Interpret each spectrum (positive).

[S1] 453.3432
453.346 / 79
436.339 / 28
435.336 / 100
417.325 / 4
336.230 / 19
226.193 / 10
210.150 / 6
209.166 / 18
[M+H]+ of C24H44N4O4; best candidate, uncertain: O=C1CCCCC(=O)NCCCCCCNC(=O)CCCCC(=O)NCCCCCCN1. Class: Lactams. (p = 0.65). It comes off at 51.3 min.
Candidates for C24H44N4O4 [M+H]+, with the chance of each: 0.65 O=C1CCCCC(=O)NCCCCCCNC(=O)CCCCC(=O)NCCCCCCN1; 0.08 O=C1CCCCCNC(=O)CCCCCNC(=O)CCCCCNC(=O)CCCCCN1; 0.27 none of these
Peak assignments: 209.166 C12H21N2O+; 210.150 C12H20NO2+; 417.325 C24H41N4O2+; 435.336 C24H43N4O3+; 453.346 C24H45N4O4+ precursor

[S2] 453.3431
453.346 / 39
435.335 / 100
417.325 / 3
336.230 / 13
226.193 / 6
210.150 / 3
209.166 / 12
[M+H]+ of C24H44N4O4; best candidate, uncertain: O=C1CCCCC(=O)NCCCCCCNC(=O)CCCCC(=O)NCCCCCCN1. Class: Lactams. (p = 0.64). It comes off at 50.2 min.
Candidates for C24H44N4O4 [M+H]+, with the chance of each: 0.64 O=C1CCCCC(=O)NCCCCCCNC(=O)CCCCC(=O)NCCCCCCN1; 0.08 O=C1CCCCCNC(=O)CCCCCNC(=O)CCCCCNC(=O)CCCCCN1; 0.28 none of these
Peak assignments: 209.166 C12H21N2O+; 435.335 C24H43N4O3+; 453.346 C24H45N4O4+ precursor

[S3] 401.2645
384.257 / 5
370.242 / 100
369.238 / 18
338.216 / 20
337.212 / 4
Best ion formula, uncertain: C20H37N2O6+. Much of the strong signal is not assigned to this ion. It comes off at 52.3 min.

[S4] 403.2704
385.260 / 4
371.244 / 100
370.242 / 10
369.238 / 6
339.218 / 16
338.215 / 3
Best ion formula, uncertain: C20H37N2O6+. The selected precursor is its M+2 isotope peak. It comes off at 50.1 min.

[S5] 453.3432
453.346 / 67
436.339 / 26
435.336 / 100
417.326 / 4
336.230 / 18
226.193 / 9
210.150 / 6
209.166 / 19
[M+H]+ of C24H44N4O4; best candidate, uncertain: O=C1CCCCC(=O)NCCCCCCNC(=O)CCCCC(=O)NCCCCCCN1. Class: Lactams. (p = 0.65). It comes off at 52.4 min.
Candidates for C24H44N4O4 [M+H]+, with the chance of each: 0.65 O=C1CCCCC(=O)NCCCCCCNC(=O)CCCCC(=O)NCCCCCCN1; 0.08 O=C1CCCCCNC(=O)CCCCCNC(=O)CCCCCNC(=O)CCCCCN1; 0.27 none of these
Peak assignments: 209.166 C12H21N2O+; 210.150 C12H20NO2+; 435.336 C24H43N4O3+; 453.346 C24H45N4O4+ precursor

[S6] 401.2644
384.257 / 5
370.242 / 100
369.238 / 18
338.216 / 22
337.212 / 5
Best ion formula, uncertain: C20H37N2O6+. Much of the strong signal is not assigned to this ion. It comes off at 50.6 min.

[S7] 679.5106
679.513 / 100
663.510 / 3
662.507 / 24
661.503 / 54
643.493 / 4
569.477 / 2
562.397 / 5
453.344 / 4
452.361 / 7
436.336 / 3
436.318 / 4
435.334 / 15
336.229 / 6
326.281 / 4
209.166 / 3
Likely formula C36H66N6O6 ([M+H]+, ion C36H67N6O6+). (p = 0.75). It comes off at 51.6 min.
Candidates for C36H66N6O6 [M+H]+, with the chance of each: 0.17 O=C1CCCCC(=O)NCCCCCCNC(=O)CCCCC(=O)NCCCCCCNC(=O)CCCCC(=O)NCCCCCCN1; 0.83 none of these
Peak assignments: 209.166 C12H21N2O+; 326.281 C18H36N3O2+; 336.229 C18H30N3O3+; 435.334 C24H43N4O3+; 436.318 C24H42N3O4+; 452.361 C24H46N5O3+; 453.344 C24H45N4O4+; 562.397 C30H52N5O5+; 643.493 C36H63N6O4+; 661.503 C36H65N6O5+; 679.513 C36H67N6O6+ precursor

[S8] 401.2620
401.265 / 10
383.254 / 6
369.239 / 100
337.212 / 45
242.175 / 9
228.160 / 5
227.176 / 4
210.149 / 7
Likely formula C20H36N2O6 ([M+H]+, ion C20H37N2O6+). This scan alone may not settle the call. (p = 0.71). It comes off at 49.7 min.
Candidates for C20H36N2O6 [M+H]+, with the chance of each: 0.26 COC(=O)CCCCC(=O)NCCCCCCNC(=O)CCCCC(=O)OC; 0.74 none of these
Peak assignments: 210.149 C12H20NO2+; 228.160 C12H22NO3+; 242.175 C13H24NO3+; 337.212 C18H29N2O4+; 369.239 C19H33N2O5+; 383.254 C20H35N2O5+; 401.265 C20H37N2O6+ precursor

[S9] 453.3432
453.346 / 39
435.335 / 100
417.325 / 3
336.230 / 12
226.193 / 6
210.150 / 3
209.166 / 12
[M+H]+ of C24H44N4O4; best candidate, uncertain: O=C1CCCCC(=O)NCCCCCCNC(=O)CCCCC(=O)NCCCCCCN1. Class: Lactams. (p = 0.64). It comes off at 51.8 min.
Candidates for C24H44N4O4 [M+H]+, with the chance of each: 0.64 O=C1CCCCC(=O)NCCCCCCNC(=O)CCCCC(=O)NCCCCCCN1; 0.08 O=C1CCCCCNC(=O)CCCCCNC(=O)CCCCCNC(=O)CCCCCN1; 0.28 none of these
Peak assignments: 209.166 C12H21N2O+; 435.335 C24H43N4O3+; 453.346 C24H45N4O4+ precursor

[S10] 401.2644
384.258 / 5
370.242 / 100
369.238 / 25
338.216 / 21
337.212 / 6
Best ion formula, uncertain: C20H37N2O6+. Much of the strong signal is not assigned to this ion. It comes off at 51.7 min.

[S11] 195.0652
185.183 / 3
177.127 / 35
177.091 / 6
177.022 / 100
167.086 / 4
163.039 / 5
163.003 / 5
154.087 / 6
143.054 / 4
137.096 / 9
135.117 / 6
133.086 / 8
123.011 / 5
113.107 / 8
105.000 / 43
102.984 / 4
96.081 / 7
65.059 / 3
Best ion formula, uncertain: C10H11O4+. Much of the strong signal is not assigned to this ion. It comes off at 52.7 min.

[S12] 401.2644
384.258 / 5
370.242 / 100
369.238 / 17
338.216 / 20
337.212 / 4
Best ion formula, uncertain: C20H37N2O6+. Much of the strong signal is not assigned to this ion. It comes off at 52.8 min.

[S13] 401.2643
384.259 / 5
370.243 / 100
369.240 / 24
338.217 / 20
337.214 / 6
Best ion formula, uncertain: C20H37N2O6+. It comes off at 50.0 min.

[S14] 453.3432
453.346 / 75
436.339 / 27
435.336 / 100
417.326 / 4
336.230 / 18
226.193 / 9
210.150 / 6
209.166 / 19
[M+H]+ of C24H44N4O4; best candidate, uncertain: O=C1CCCCC(=O)NCCCCCCNC(=O)CCCCC(=O)NCCCCCCN1. Class: Lactams. (p = 0.65). It comes off at 50.8 min.
Candidates for C24H44N4O4 [M+H]+, with the chance of each: 0.65 O=C1CCCCC(=O)NCCCCCCNC(=O)CCCCC(=O)NCCCCCCN1; 0.08 O=C1CCCCCNC(=O)CCCCCNC(=O)CCCCCNC(=O)CCCCCN1; 0.27 none of these
Peak assignments: 209.166 C12H21N2O+; 210.150 C12H20NO2+; 435.336 C24H43N4O3+; 453.346 C24H45N4O4+ precursor

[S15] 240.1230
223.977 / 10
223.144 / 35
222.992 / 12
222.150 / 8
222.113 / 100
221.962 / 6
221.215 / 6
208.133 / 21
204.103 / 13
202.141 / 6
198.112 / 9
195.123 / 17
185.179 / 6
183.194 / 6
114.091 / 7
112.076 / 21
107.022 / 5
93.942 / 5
Likely formula C12H17NO4 ([M+H]+, ion C12H18NO4+). (p = 0.85). It comes off at 52.7 min.
Peak assignments: 112.076 C6H10NO+; 114.091 C6H12NO+; 198.112 C10H16NO3+; 204.103 C12H14NO2+; 222.113 C12H16NO3+

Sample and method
Source given for the study: environmental samples
Instrument: LTQ Orbitrap Velos Pro
Study design: Stream water from hydraulic-fracturing-impacted and unimpacted streams was amended with the biocide DBNPA and incubated in microcosms. The study looks for DBNPA degradation products and brominated by-products over time in biotic and abiotic microcosms.
Run details: material: stream water; microcosm type: abiotic; time: day 0; health: hydraulic fracturing unimpacted; treatment: DBNPA biocide; setting: East Elk stream
Title: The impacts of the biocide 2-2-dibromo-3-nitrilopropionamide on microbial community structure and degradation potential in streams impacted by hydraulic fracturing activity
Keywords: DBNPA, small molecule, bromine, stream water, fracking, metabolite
